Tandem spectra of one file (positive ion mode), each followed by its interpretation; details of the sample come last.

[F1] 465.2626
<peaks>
55.055(182) "C4H7+"
57.034(100) "C3H5O+"
57.070(67) "C4H9+"
67.054(211) "C5H7+"
69.070(252) "C5H9+"
79.055(48) "C6H7+"
81.070(210) "C6H9+"
83.086(185) "C6H11+"
93.070(59) "C7H9+"
95.086(165) "C7H11+"
97.102(146) "C7H13+"
98.984(418) "H4O4P+"
107.085(61) "C8H11+"
121.102(56) "C9H13+"
135.117(73) "C10H15+"
155.011(438) "C3H8O5P+"
155.863(46)
227.201(225) "C14H27O2+"
237.224(51)
311.259(1000) "C19H35O3+"
447.251(526) "C22H40O7P+ loss of H2O"
447.884(48)
</peaks>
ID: A weak lead: LPG 16:1, C22H43O9P, [M+H-H2O]+. Estimated probability 0.58. Retention 8.0 min.

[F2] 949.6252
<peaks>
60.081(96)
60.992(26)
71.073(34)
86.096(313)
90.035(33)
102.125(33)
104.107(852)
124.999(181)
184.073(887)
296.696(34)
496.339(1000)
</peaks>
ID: Low-mass fragments fit 104.107 C5H14NO+, 86.096 C5H12N+, 60.081 C3H10N+. Often a marker: 104.107 (choline); isomers are possible. No formula scored well. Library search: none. Retention 7.6 min.

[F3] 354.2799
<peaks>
54.973(34)
103.076(38)
159.069(129) "C10H9NO+•"
172.076(172) "C11H10NO+"
289.887(50)
354.278(1000) "precursor"
</peaks>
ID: Best ion formula, uncertain: C24H36NO+. Estimated probability 0.81. Retention 8.1 min.

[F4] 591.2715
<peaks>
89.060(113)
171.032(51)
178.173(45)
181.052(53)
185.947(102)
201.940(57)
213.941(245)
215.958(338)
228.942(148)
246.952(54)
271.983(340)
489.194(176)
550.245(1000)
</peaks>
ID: Low-mass fragments fit 89.060 C4H9O2+. Tentative formulas, best first: C28H44N2NaO8S+ 0.41. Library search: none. Retention 8.1 min.

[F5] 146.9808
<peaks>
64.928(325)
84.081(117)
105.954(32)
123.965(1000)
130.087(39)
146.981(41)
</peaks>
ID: Likely inorganic or metal-containing ion. Estimated probability 0.80. Retention 7.9 min.

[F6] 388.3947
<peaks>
58.065(244) "C3H8N+"
89.060(90)
91.054(814) "C7H7+"
274.853(54)
279.331(43)
296.331(264) "C20H42N+ loss of C7H8"
322.290(43)
371.226(89)
386.866(52)
388.394(1000) "precursor"
</peaks>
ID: [M]+ of C27H50N; probably N-Benzyldimethylstearyl ammonium, CCCCCCCCCCCCCCCCCC[N+](C)(C)Cc1ccccc1 or a near isomer. Estimated probability 0.76. Retention 8.0 min.
Ranked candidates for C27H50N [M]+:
N-Benzyldimethylstearyl ammonium, CCCCCCCCCCCCCCCCCC[N+](C)(C)Cc1ccccc1, p=76%
hexadecyl-dimethyl-(1-phenylpropan-2-yl)azanium, CCCCCCCCCCCCCCCC[N+](C)(C)C(C)Cc1ccccc1, p=12%
other, p=12%

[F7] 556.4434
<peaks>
55.009(30)
57.070(255) "C4H9+"
71.086(200) "C5H11+"
73.065(49) "C4H9O+"
85.101(151) "C6H13+"
89.060(531) "C4H9O2+"
92.948(35)
99.116(37) "C7H15+"
105.035(39)
133.086(162) "C6H13O3+"
170.205(38)
219.163(35)
398.665(41)
454.129(39)
539.416(213) "C28H59O9+ loss of NH3"
556.443(1000) "precursor"
</peaks>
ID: [M+NH4]+ of C28H58O9; probably Octaethylene glycol monododecyl ether, CCCCCCCCCCCCOCCOCCOCCOCCOCCOCCOCCOCCO or a near isomer. Estimated probability 0.72. Retention 8.3 min.
Ranked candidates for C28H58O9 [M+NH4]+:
Octaethylene glycol monododecyl ether, CCCCCCCCCCCCOCCOCCOCCOCCOCCOCCOCCOCCO, p=72%
other, p=28%

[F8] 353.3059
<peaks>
55.055(262) "C4H7+"
57.034(134) "C3H5O+"
57.070(91) "C4H9+"
67.054(71) "C5H7+"
69.070(290) "C5H9+"
71.086(56) "C5H11+"
79.055(41) "C6H7+"
81.070(113) "C6H9+"
83.086(165) "C6H11+"
93.070(51) "C7H9+"
95.086(118) "C7H11+"
97.101(86) "C7H13+"
107.086(85) "C8H11+"
111.117(37) "C8H15+"
121.101(49) "C9H13+"
123.117(38) "C9H15+"
135.117(54) "C10H15+"
185.152(34)
266.769(33)
270.135(36)
285.341(41)
353.305(1000) "precursor"
</peaks>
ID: Likely the lipid MG 19:1 (C22H42O4, [M+H-H2O]+). Estimated probability 0.83. Retention 8.0 min.

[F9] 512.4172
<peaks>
57.070(287) "C4H9+"
64.917(22)
71.086(225) "C5H11+"
85.101(114) "C6H13+"
87.044(28) "C4H7O2+"
89.060(587) "C4H9O2+"
107.071(30) "C4H11O3+"
133.086(116) "C6H13O3+"
177.113(39)
250.211(30)
260.193(26)
293.843(29)
354.035(26)
463.535(29)
495.390(288) "C26H55O8+ loss of NH3"
512.417(1000) "precursor"
</peaks>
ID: [M+NH4]+ of C26H54O8; a weak lead is Dodecylheptaglycol, CCCCCCCCCCCCOCCOCCOCCOCCOCCOCCOCCO or something close to it. Estimated probability 0.51. Retention 8.3 min.
Ranked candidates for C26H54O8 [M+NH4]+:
Dodecylheptaglycol, CCCCCCCCCCCCOCCOCCOCCOCCOCCOCCOCCO, p=51%
other, p=49%

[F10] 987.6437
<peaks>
55.055(49) "C4H7+"
57.070(22)
62.060(114) "C2H8NO+"
64.060(20)
69.070(90) "C5H9+"
83.086(63) "C6H11+"
95.086(57) "C7H11+"
97.102(21)
98.984(39)
155.011(23)
285.846(22)
322.311(57) "C21H40NO+"
353.305(379) "C22H41O3+"
453.898(28)
476.313(35)
494.325(1000)
506.594(25)
689.011(28)
826.317(28)
987.639(320) "precursor"
</peaks>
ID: Best ion formula, uncertain: C48H97N2O14P2+. Estimated probability 0.83. Retention 8.1 min.

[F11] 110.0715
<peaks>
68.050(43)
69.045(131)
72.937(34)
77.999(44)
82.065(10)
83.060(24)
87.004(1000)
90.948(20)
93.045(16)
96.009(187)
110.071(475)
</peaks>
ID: C5H8N3+; most likely C5H7N3 as [M+H]+. No structure assigned. Some main peaks are unassigned, so the spectrum may be mixed. Retention 8.4 min.

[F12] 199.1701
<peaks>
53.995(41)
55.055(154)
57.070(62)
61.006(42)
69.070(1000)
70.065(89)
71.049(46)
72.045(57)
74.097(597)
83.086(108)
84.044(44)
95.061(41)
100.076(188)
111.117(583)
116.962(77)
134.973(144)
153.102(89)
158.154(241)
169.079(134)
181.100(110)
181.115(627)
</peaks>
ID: C12H23O2+; most likely C12H22O2 as [M+H]+. No structure assigned. Some main peaks are unassigned, so the spectrum may be mixed. Retention 8.1 min.

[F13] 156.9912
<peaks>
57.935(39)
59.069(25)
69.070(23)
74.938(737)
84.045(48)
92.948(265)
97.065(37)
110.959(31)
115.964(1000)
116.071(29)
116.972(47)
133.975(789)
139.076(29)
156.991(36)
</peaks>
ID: Likely inorganic or metal-containing ion. Estimated probability 0.80. Retention 7.8 min.

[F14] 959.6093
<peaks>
55.054(56) "C4H7+"
62.060(104) "C2H8NO+"
69.070(46) "C5H9+"
219.904(40)
223.772(54)
308.294(76) "C20H38NO+"
339.288(253) "C21H39O3+"
480.308(1000) "C23H47NO7P+"
723.000(44)
959.615(243) "precursor"
</peaks>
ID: The ion is C46H93N2O14P2+. A better scan would help confirm this. Estimated probability 0.92. Retention 7.8 min.

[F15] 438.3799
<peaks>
57.070(570) "C4H9+"
69.070(57) "C5H9+"
71.086(340) "C5H11+"
75.094(52)
85.101(220) "C6H13+"
89.060(488)
105.063(56)
133.086(264)
183.949(70)
227.201(599) "C14H27O2+"
239.149(84) "C10H23O6+"
250.219(54)
325.151(66)
421.354(1000)
438.379(240) "precursor"
</peaks>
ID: C23H52NO6+; most likely C23H48O6 as [M+NH4]+. No structure assigned. Estimated probability 0.92. Retention 8.2 min.
Ranked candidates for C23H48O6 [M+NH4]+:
2-[2-[2-[2-(2-tridecoxyethoxy)ethoxy]ethoxy]ethoxy]ethanol, CCCCCCCCCCCCCOCCOCCOCCOCCOCCO, p=30%
other, p=70%

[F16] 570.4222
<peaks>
55.957(34)
57.070(222) "C4H9+"
71.086(124) "C5H11+"
85.101(95) "C6H13+"
89.060(366) "C4H9O2+"
133.086(89) "C6H13O3+"
227.200(1000) "C14H27O2+"
444.830(45)
553.396(106) "C28H57O10+ loss of NH3"
570.430(409)
</peaks>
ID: [M+NH4]+ of C28H56O10; probably CCCCCCCCCCCC(=O)OCCOCCOCCOCCOCCOCCOCCOCCO or a near isomer. Estimated probability 0.77. Retention 8.4 min.
Ranked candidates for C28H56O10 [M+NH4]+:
CCCCCCCCCCCC(=O)OCCOCCOCCOCCOCCOCCOCCOCCO, p=77%
other, p=23%

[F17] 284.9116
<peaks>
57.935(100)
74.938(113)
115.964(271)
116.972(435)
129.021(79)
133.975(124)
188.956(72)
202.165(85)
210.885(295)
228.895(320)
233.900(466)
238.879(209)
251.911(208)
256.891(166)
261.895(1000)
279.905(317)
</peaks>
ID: Likely inorganic or metal-containing ion. Estimated probability 0.80. Retention 7.9 min.

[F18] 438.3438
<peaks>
57.070(108) "C4H9+"
67.054(19)
71.086(40)
81.070(16)
83.086(16)
85.102(19)
89.060(27)
95.086(26)
97.101(11)
126.136(10)
133.086(18)
227.201(1000) "C14H27O2+"
421.315(213) "C22H45O7+ loss of NH3"
438.341(63) "precursor"
</peaks>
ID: [M+NH4]+ of C22H44O7; probably CCCCCCCCCCCC(=O)OCCOCCOCCOCCOCCO or a near isomer. Class: Fatty Acyls. Estimated probability 0.73. Retention 7.9 min.
Ranked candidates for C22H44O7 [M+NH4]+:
CCCCCCCCCCCC(=O)OCCOCCOCCOCCOCCO, p=73%
other, p=27%

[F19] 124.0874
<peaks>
54.034(43) "C3H4N+ loss of C3H6N2"
56.050(109) "C3H6N+ loss of C3H4N2"
60.043(29)
80.050(36) "C5H6N+ loss of CH4N2"
81.045(89) "C4H5N2+ loss of C2H5N"
83.061(340) "C4H7N2+ loss of C2H3N"
96.045(126)
96.081(38)
97.076(60) "C5H9N2+ loss of HCN"
107.061(75) "C6H7N2+ loss of NH3"
112.039(93)
124.087(1000) "precursor"
</peaks>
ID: Best ion formula, uncertain: C6H10N3+. Estimated probability 0.88. Retention 8.2 min.

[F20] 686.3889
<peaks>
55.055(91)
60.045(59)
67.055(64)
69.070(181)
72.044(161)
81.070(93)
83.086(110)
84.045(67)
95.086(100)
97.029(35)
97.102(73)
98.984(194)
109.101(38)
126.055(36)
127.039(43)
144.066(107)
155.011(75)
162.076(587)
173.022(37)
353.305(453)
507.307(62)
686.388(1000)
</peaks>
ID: Low-mass fragments fit 162.076 C6H12NO4+, 144.066 C6H10NO3+, 127.039 C6H7O3+, 126.055 C6H8NO2+, 109.101 C8H13+, 97.102 C7H13+, 97.029 C5H5O2+, 95.086 C7H11+, 84.045 C4H6NO+, 83.086 C6H11+, 81.070 C6H9+, 72.044 C3H6NO+, 69.070 C5H9+, 67.055 C5H7+, 60.045 C2H6NO+, 55.055 C4H7+. Tentative formulas, best first: C31H61NO13P+ 0.22. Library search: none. Retention 7.8 min.

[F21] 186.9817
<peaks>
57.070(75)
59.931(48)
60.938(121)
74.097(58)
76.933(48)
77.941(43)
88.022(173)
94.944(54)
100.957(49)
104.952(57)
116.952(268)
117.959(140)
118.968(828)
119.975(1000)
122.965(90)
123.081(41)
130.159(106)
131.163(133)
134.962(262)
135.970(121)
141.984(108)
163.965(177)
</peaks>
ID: Likely inorganic or metal-containing ion. Estimated probability 0.80. Retention 8.1 min.

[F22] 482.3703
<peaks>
57.070(80) "C4H9+"
69.070(11)
71.086(52) "C5H11+"
83.086(16)
85.101(18)
89.060(40) "C4H9O2+"
95.086(33)
109.101(11)
227.201(1000) "C14H27O2+"
465.342(182) "C24H49O8+ loss of NH3"
482.369(264) "precursor"
</peaks>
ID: [M+NH4]+ of C24H48O8; a weak lead is CCCCCCCCCCCC(=O)OCCOCCOCCOCCOCCOCCO or something close to it. Estimated probability 0.68. Retention 7.9 min.
Ranked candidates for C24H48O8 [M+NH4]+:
CCCCCCCCCCCC(=O)OCCOCCOCCOCCOCCOCCO, p=68%
other, p=32%

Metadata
Sample origin: Pseudomonas aeruginosa
MS platform: Q Exactive
Sample metadata: material: culture; health: cystic fibrosis clinical isolate; extract: methanol; strain: isolate VVP8; medium: Lysogeny Broth (LB)
Project: P aeruginosa specialized metabolome
Repository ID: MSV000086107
